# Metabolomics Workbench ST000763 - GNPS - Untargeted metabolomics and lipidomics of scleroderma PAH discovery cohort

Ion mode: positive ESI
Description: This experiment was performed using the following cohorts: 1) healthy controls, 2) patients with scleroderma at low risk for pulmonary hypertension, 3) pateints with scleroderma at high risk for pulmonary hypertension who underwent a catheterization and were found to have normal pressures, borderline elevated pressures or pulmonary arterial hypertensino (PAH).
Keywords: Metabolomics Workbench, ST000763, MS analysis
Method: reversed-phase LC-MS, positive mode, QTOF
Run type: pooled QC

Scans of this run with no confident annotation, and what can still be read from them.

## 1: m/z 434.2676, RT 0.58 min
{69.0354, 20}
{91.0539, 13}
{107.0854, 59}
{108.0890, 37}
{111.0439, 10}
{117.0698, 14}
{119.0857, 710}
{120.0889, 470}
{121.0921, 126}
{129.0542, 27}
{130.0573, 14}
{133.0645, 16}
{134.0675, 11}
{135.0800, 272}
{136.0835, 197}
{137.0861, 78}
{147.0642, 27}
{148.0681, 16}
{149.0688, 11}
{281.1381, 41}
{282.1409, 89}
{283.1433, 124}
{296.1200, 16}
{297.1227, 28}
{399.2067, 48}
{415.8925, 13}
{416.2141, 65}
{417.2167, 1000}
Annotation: Low-mass fragments fit 119.0857 C9H11+, 107.0854 C8H11+.

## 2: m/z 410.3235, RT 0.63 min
{121.1023, 11}
{133.0992, 15}
{135.1161, 14}
{145.1009, 11}
{147.1186, 15}
{149.1323, 19}
{161.1331, 21}
{163.1476, 11}
{175.1479, 20}
{187.1463, 11}
{195.1222, 42}
{201.1617, 16}
{203.1819, 11}
{207.1364, 11}
{215.1780, 30}
{221.1508, 17}
{229.1952, 17}
{243.2130, 18}
{247.1672, 20}
{261.1851, 22}
{263.2005, 11}
{275.1978, 24}
{321.2555, 32}
{339.2690, 87} "C24H35O+ (loss of H9NO3)"
{357.2776, 1000} "C24H37O2+ (loss of 2 H2O + NH3)"
{375.2894, 130} "C24H39O3+ (loss of H2O + NH3)"
{393.3085, 57}
{410.3276, 364} "precursor"
Annotation: [M+NH4]+ of C24H40O4; a weak lead is Deoxycholic acid, CC(CCC(=O)O)C1CCC2C3CCC4CC(O)CCC4(C)C3CC(O)C12C or something close to it. This scan alone may not settle the call.
Possible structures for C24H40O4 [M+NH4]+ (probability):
  Deoxycholic acid, CC(CCC(=O)O)C1CCC2C3CCC4CC(O)CCC4(C)C3CC(O)C12C (0.30)
  ChenoDeoxyCholic acid, CC(CCC(=O)O)C1CCC2C3C(O)CC4CC(O)CCC4(C)C3CCC12C (0.06)
  Hyodeoxycholic acid, CC(CCC(=O)O)C1CCC2C3CC(O)C4CC(O)CCC4(C)C3CCC12C (0.06)
  CC(CCC(=O)O)C1CCC2C3CCC4CC(O)CCC4(C)C3C(O)CC12C (0.04)
  1beta,3alpha-Dihydroxy-5beta-cholan-24-oic Acid, CC(CCC(=O)O)C1CCC2C3CCC4CC(O)CC(O)C4(C)C3CCC12C (0.03)
  something else (0.51)

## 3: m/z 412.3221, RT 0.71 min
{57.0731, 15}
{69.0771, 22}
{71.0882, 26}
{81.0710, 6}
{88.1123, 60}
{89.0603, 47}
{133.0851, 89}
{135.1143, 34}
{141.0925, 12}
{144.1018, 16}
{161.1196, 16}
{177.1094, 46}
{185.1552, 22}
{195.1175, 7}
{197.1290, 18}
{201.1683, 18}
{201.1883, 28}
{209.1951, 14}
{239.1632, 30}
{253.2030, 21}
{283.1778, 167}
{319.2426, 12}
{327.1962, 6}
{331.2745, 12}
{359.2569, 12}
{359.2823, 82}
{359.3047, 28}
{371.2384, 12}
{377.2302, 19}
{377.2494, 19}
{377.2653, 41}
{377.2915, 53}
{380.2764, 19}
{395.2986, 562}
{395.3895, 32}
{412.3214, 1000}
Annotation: Low-mass fragments fit 89.0603 C4H9O2+, 88.1123 C5H14N+.

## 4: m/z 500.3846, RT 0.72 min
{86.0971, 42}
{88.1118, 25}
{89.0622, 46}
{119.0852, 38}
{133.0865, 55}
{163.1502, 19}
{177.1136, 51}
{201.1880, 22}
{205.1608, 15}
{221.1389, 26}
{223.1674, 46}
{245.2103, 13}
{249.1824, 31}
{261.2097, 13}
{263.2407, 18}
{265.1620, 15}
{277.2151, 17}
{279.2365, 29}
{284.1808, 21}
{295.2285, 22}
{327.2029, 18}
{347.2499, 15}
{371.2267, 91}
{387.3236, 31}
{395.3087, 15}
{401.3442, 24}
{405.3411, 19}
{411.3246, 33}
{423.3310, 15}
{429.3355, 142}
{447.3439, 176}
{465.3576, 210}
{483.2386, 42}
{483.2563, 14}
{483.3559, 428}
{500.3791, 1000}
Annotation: Low-mass fragments fit 133.0865 C6H13O3+, 119.0852 C9H11+, 88.1118 C5H14N+, 86.0971 C5H12N+.

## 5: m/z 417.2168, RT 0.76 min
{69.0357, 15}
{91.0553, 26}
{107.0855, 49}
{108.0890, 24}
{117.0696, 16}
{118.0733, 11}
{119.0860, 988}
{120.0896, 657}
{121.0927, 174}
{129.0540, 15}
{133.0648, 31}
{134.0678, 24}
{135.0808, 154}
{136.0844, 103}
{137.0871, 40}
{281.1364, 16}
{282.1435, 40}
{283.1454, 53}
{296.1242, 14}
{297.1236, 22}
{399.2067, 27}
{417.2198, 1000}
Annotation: Ranked ion formulas (unconfirmed): C26H29N2O3+ (score 0.80, explains 72%). The first would be C26H28N2O3 as [M+H]+. Under C26H29N2O3+: peaks explained: 283.1454 C17H19N2O2+, 135.0808 C9H11O+, 119.0860 C9H11+, 107.0855 C8H11+.

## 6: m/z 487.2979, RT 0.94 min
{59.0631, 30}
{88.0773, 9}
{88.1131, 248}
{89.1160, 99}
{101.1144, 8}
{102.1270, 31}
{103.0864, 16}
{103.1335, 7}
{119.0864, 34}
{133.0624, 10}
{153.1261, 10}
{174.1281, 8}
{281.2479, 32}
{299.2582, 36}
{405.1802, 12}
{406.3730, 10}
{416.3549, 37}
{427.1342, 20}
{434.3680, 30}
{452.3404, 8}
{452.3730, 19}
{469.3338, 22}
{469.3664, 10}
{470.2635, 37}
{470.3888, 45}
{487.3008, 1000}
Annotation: Low-mass fragments fit 119.0864 C9H11+, 103.0864 C4H11N2O+, 88.1131 C5H14N+.

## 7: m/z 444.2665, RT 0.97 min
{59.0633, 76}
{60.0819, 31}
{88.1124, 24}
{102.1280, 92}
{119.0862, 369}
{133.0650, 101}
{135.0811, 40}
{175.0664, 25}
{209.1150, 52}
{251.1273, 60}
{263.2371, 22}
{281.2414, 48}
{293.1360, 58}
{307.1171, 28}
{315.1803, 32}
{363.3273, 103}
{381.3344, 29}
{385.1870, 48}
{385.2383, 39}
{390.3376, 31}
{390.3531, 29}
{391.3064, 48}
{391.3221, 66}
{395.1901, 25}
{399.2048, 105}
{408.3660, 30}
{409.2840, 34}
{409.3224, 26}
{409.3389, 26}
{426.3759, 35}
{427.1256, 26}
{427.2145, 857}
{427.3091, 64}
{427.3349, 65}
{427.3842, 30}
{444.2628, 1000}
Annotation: Low-mass fragments fit 119.0862 C9H11+, 102.1280 C6H16N+.

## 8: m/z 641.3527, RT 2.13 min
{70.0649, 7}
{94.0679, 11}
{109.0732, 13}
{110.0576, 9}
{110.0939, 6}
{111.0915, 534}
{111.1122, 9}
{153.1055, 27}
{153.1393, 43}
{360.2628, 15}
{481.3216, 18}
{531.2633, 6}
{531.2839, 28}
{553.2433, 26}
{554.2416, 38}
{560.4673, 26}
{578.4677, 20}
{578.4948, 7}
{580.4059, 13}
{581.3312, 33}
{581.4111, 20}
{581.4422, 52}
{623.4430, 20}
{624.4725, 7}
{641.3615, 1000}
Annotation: Low-mass fragments fit 153.1393 C9H17N2+, 111.0915 C6H11N2+.
